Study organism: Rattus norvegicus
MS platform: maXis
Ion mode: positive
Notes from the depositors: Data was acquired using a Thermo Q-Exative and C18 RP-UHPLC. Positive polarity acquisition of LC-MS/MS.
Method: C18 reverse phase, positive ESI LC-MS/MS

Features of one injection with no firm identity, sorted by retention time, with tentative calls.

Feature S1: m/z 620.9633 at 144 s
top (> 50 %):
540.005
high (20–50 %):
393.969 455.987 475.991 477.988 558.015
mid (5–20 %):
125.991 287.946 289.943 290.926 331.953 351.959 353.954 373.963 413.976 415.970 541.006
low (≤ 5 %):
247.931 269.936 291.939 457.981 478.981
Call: Reads as inorganic or metal-containing ion.

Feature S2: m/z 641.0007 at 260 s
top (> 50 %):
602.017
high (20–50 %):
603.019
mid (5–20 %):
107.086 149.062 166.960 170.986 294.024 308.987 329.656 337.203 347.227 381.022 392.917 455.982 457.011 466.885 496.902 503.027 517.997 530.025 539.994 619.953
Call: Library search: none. Formula: undetermined. Low-mass fragments fit 107.086 C8H11+.

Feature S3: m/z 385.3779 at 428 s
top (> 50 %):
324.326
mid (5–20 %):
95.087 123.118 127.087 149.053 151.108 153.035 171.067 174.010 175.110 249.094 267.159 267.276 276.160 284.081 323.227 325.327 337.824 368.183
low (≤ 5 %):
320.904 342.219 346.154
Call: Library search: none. Tentative formulas, best first: C23H49N2O2+ (score 0.16, explains 38%). Low-mass fragments fit 123.118 C9H15+.

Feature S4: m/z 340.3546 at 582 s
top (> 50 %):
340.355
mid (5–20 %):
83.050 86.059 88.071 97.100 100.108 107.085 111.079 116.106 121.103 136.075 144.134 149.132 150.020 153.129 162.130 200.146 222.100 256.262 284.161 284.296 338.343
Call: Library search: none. Formula: undetermined. Low-mass fragments fit 107.085 C8H11+, 97.100 C7H13+, 86.059 C4H8NO+, 83.050 C5H7O+.
